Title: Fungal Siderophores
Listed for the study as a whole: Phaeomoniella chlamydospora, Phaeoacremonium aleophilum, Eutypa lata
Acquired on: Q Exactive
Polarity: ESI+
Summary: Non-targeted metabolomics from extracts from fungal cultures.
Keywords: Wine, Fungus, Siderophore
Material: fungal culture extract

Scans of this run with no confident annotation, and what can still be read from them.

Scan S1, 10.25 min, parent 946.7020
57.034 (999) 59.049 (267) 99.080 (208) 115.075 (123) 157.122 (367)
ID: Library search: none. No confident formula. By mass alone: 157.122 C9H17O2+, 115.075 C6H11O2+, 99.080 C6H11O+, 59.049 C3H7O+, 57.034 C3H5O+.

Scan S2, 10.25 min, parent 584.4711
57.070 (245)[C4H9+] 71.086 (215)[C5H11+] 72.087 (40) 85.101 (64)[C6H13+] 87.044 (75)[C4H7O2+] 89.059 (999)[C4H9O2+] 90.977 (76) 97.101 (52)[C7H13+] 133.086 (490) 136.028 (63) 170.132 (52) 219.161 (54) 257.831 (54) 286.066 (47) 374.349 (56) 454.281 (57) 567.445 (83)[C30H63O9+] 584.473 (582)[precursor]
ID: Tentatively CCCCCCCCCCCCCCOCCOCCOCCOCCOCCOCCOCCOCCO or a related isomer (C30H62O9, [M+NH4]+). Likely class: Organooxygen compounds.
Ranked candidates for C30H62O9 [M+NH4]+: CCCCCCCCCCCCCCOCCOCCOCCOCCOCCOCCOCCOCCO 58%; something else 42%

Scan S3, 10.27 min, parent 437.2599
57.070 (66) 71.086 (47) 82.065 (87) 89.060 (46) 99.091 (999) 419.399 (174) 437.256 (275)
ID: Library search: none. Candidate ion formulas, none certain: C18H37N4O8+, score 0.09. By mass alone: 99.091 C5H11N2+, 82.065 C5H8N+.

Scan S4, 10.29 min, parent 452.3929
57.070 (145)[C4H9+] 71.086 (248)[C5H11+] 85.101 (117)[C6H13+] 89.060 (706) 133.086 (392) 177.112 (71) 239.149 (126)[C10H23O6+] 435.367 (999)[C24H51O6+] 452.393 (230)[precursor]
ID: Tentatively CCCCCCCCCCCCCCOCCOCCOCCOCCOCCO or a related isomer (C24H50O6, [M+NH4]+). Likely class: Organooxygen compounds.
Ranked candidates for C24H50O6 [M+NH4]+: CCCCCCCCCCCCCCOCCOCCOCCOCCOCCO 53%; something else 47%

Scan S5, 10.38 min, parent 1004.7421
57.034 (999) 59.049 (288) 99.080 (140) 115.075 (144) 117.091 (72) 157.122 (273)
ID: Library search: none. No confident formula. By mass alone: 157.122 C9H17O2+, 117.091 C6H13O2+, 115.075 C6H11O2+, 99.080 C6H11O+, 59.049 C3H7O+, 57.034 C3H5O+.

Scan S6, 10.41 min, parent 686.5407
57.070 (290)[C4H9+] 71.086 (236)[C5H11+] 85.101 (144)[C6H13+] 87.044 (119)[C4H7O2+] 89.060 (999)[C4H9O2+] 117.091 (61)[C6H13O2+] 133.086 (495) 177.112 (115) 669.518 (52) 686.543 (341)[precursor]
ID: Tentatively CCCCCCCCCCCCCCCOCCOCCOCCOCCOCCOCCOCCOCCOCCOCCO or a related isomer (C35H72O11, [M+NH4]+). Likely class: Organooxygen compounds.
Ranked candidates for C35H72O11 [M+NH4]+: CCCCCCCCCCCCCCCOCCOCCOCCOCCOCCOCCOCCOCCOCCOCCO 40%; something else 60%

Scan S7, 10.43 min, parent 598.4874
57.070 (239)[C4H9+] 69.070 (43)[C5H9+] 71.086 (275)[C5H11+] 73.065 (62)[C4H9O+] 83.085 (50)[C6H11+] 85.101 (189)[C6H13+] 87.044 (49)[C4H7O2+] 89.060 (999) 133.086 (435) 177.112 (97) 581.462 (164)[C31H65O9+] 598.487 (450)[precursor]
ID: Tentatively CCCCCCCCCCCCCCCOCCOCCOCCOCCOCCOCCOCCOCCO or a related isomer (C31H64O9, [M+NH4]+). Likely class: Organooxygen compounds.
Ranked candidates for C31H64O9 [M+NH4]+: CCCCCCCCCCCCCCCOCCOCCOCCOCCOCCOCCOCCOCCO 65%; something else 35%

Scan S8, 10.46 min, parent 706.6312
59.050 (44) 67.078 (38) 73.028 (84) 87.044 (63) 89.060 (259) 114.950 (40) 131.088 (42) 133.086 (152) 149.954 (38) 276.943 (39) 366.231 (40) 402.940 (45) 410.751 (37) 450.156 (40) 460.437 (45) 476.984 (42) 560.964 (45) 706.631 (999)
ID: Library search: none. No confident formula. By mass alone: 89.060 C4H9O2+, 87.044 C4H7O2+, 73.028 C3H5O2+. Possible markers: 89.060 (polyethylene glycol unit).

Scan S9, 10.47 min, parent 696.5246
59.049 (69)[C3H7O+] 69.070 (42)[C5H9+] 73.028 (75)[C3H5O2+] 87.044 (210)[C4H7O2+] 89.060 (999)[C4H9O2+] 95.085 (69)[C7H11+] 133.086 (495) 177.112 (194) 184.995 (53) 266.172 (49) 309.279 (387)[C20H37O2+] 311.294 (653)[C20H39O2+] 420.360 (51) 607.124 (61)
ID: Tentative composition C36H74NO11+.
Ranked candidates for C36H70O11 [M+NH4]+: CCCCCCCCC=CCCCCCCCC(=O)OCCOCCOCCOCCOCCOCCOCCOCCOCCO 35%; something else 65%

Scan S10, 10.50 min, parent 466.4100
57.070 (100)[C4H9+] 62.982 (205) 71.086 (264)[C5H11+] 85.101 (84)[C6H13+] 89.059 (596) 117.112 (56) 133.086 (398) 239.148 (132)[C10H23O6+] 363.152 (141) 425.152 (743) 425.204 (97) 449.382 (999)[C25H53O6+] 466.407 (94)[precursor]
ID: Tentatively CCCCCCCCCCCCCCCOCCOCCOCCOCCOCCO or a related isomer (C25H52O6, [M+NH4]+). This scan alone may not settle the call.
Ranked candidates for C25H52O6 [M+NH4]+: CCCCCCCCCCCCCCCOCCOCCOCCOCCOCCO 52%; something else 48%

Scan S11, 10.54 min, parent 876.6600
57.070 (221)[C4H9+] 71.086 (314)[C5H11+] 73.065 (111)[C4H9O+] 85.101 (195)[C6H13+] 87.044 (181)[C4H7O2+] 89.060 (999)[C4H9O2+] 97.101 (44)[C7H13+] 111.117 (54)[C8H15+] 133.086 (524) 177.112 (111)
ID: Tentatively CCCCCCCCCCCCCCCCOCCOCCOCCOCCOCCOCCOCCOCCOCCOCCOCCOCCOCCOCCO or a related isomer (C44H90O15, [M+NH4]+). Likely class: Organooxygen compounds.
Ranked candidates for C44H90O15 [M+NH4]+: CCCCCCCCCCCCCCCCOCCOCCOCCOCCOCCOCCOCCOCCOCCOCCOCCOCCOCCOCCO 60%; something else 40%

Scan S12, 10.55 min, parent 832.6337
57.070 (304)[C4H9+] 71.086 (274)[C5H11+] 73.065 (138)[C4H9O+] 85.101 (229)[C6H13+] 87.044 (146)[C4H7O2+] 89.060 (999)[C4H9O2+] 117.091 (94)[C6H13O2+] 133.086 (424) 177.112 (58) 832.631 (102)[precursor]
ID: Tentatively CCCCCCCCCCCCCCCCOCCOCCOCCOCCOCCOCCOCCOCCOCCOCCOCCOCCOCCO or a related isomer (C42H86O14, [M+NH4]+). Likely class: Organooxygen compounds.
Ranked candidates for C42H86O14 [M+NH4]+: CCCCCCCCCCCCCCCCOCCOCCOCCOCCOCCOCCOCCOCCOCCOCCOCCOCCOCCO 56%; something else 44%

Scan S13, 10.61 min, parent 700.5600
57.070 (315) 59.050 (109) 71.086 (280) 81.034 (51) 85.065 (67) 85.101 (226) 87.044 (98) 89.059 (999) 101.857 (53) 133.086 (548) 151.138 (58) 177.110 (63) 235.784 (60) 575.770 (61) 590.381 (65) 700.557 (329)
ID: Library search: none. No confident formula. By mass alone: 89.059 C4H9O2+, 87.044 C4H7O2+, 85.101 C6H13+, 85.065 C5H9O+, 81.034 C5H5O+, 71.086 C5H11+. Possible markers: 89.059 (polyethylene glycol unit).

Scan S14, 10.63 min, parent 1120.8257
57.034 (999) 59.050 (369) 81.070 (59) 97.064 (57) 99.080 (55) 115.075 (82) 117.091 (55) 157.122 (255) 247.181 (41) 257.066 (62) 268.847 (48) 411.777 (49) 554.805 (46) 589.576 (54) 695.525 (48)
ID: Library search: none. No confident formula. By mass alone: 157.122 C9H17O2+, 117.091 C6H13O2+, 115.075 C6H11O2+, 99.080 C6H11O+, 97.064 C6H9O+, 81.070 C6H9+, 57.034 C3H5O+.

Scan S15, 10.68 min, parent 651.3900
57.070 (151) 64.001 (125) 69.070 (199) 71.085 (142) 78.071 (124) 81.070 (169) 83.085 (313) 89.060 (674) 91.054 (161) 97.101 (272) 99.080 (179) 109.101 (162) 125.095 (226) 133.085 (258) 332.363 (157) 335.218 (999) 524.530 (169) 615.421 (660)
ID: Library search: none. No confident formula. By mass alone: 109.101 C8H13+, 99.080 C6H11O+, 97.101 C7H13+, 91.054 C7H7+, 89.060 C4H9O2+, 83.085 C6H11+, 81.070 C6H9+, 71.085 C5H11+, 69.070 C5H9+, 57.070 C4H9+. Possible markers: 91.054 (benzyl or tropylium), 89.060 (polyethylene glycol unit).

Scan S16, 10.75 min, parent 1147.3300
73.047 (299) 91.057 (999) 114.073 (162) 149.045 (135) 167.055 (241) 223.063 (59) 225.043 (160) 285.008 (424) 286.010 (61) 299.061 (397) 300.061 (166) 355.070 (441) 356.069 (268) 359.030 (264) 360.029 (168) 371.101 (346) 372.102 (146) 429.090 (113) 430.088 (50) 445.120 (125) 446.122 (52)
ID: Likely siloxane background ion.

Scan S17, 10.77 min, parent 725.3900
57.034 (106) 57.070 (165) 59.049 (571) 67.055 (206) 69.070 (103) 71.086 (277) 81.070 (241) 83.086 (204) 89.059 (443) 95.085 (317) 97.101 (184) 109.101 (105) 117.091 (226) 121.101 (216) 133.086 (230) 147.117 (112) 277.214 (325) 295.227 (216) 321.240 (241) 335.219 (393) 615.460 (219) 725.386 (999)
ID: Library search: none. No confident formula. By mass alone: 147.117 C11H15+, 121.101 C9H13+, 117.091 C6H13O2+, 109.101 C8H13+, 97.101 C7H13+, 95.085 C7H11+, 89.059 C4H9O2+, 59.049 C3H7O+. Possible markers: 89.059 (polyethylene glycol unit).

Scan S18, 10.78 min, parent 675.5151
69.070 (14)[C5H9+] 95.086 (21)[C7H11+] 123.117 (12)[C9H15+] 190.192 (12) 202.779 (10) 210.141 (12) 229.878 (11) 321.240 (167)[C18H34NaO3+] 377.266 (117)[C21H38NaO4+] 600.407 (14) 647.544 (15) 650.764 (13) 675.516 (999)[precursor]
ID: Tentative composition C39H72NaO7+.

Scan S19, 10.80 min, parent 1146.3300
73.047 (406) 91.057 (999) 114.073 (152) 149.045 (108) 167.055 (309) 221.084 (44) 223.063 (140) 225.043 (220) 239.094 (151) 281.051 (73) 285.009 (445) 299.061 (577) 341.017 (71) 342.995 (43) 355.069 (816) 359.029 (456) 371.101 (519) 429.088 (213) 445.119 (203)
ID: Likely siloxane background ion.

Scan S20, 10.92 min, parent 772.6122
57.070 (230)[C4H9+] 71.086 (295)[C5H11+] 73.065 (106)[C4H9O+] 83.086 (41)[C6H11+] 85.101 (220)[C6H13+] 87.044 (113)[C4H7O2+] 89.060 (999)[C4H9O2+] 97.101 (74)[C7H13+] 117.090 (80)[C6H13O2+] 133.086 (522) 167.056 (69)[C5H11O6+] 177.112 (133) 221.085 (50) 225.043 (66) 239.094 (141) 299.063 (46) 772.614 (203)[precursor]
ID: Tentatively CCCCCCCCCCCCCCCCCCOCCOCCOCCOCCOCCOCCOCCOCCOCCOCCOCCO or a related isomer (C40H82O12, [M+NH4]+). Likely class: Organooxygen compounds.
Ranked candidates for C40H82O12 [M+NH4]+: CCCCCCCCCCCCCCCCCCOCCOCCOCCOCCOCCOCCOCCOCCOCCOCCOCCO 58%; something else 42%

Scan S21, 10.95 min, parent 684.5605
57.070 (256)[C4H9+] 60.045 (89) 71.086 (230)[C5H11+] 73.047 (151) 85.101 (155)[C6H13+] 87.044 (79)[C4H7O2+] 89.060 (999) 91.057 (381) 97.101 (81)[C7H13+] 117.091 (74)[C6H13O2+] 133.086 (508) 149.045 (74)[C5H9O5+] 167.055 (149)[C5H11O6+] 177.111 (140) 225.042 (165) 239.095 (153) 282.279 (115)[C18H36NO+] 299.061 (87) 355.069 (86) 359.027 (260) 429.087 (131) 684.559 (494)[precursor]
ID: Tentatively CCCCCCCCCCCCCCCCCCOCCOCCOCCOCCOCCOCCOCCOCCOCCO or a related isomer (C36H74O10, [M+NH4]+). Likely class: Organooxygen compounds.
Ranked candidates for C36H74O10 [M+NH4]+: CCCCCCCCCCCCCCCCCCOCCOCCOCCOCCOCCOCCOCCOCCOCCO 37%; something else 63%

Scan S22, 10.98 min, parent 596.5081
57.070 (253)[C4H9+] 71.086 (230)[C5H11+] 85.101 (230)[C6H13+] 89.060 (999) 97.101 (76)[C7H13+] 133.085 (452) 177.112 (75) 579.482 (269)[C32H67O8+] 596.509 (655)[precursor]
ID: Tentatively CCCCCCCCCCCCCCCCCCOCCOCCOCCOCCOCCOCCOCCO or a related isomer (C32H66O8, [M+NH4]+). Likely class: Organooxygen compounds.
Ranked candidates for C32H66O8 [M+NH4]+: CCCCCCCCCCCCCCCCCCOCCOCCOCCOCCOCCOCCOCCO 58%; something else 42%
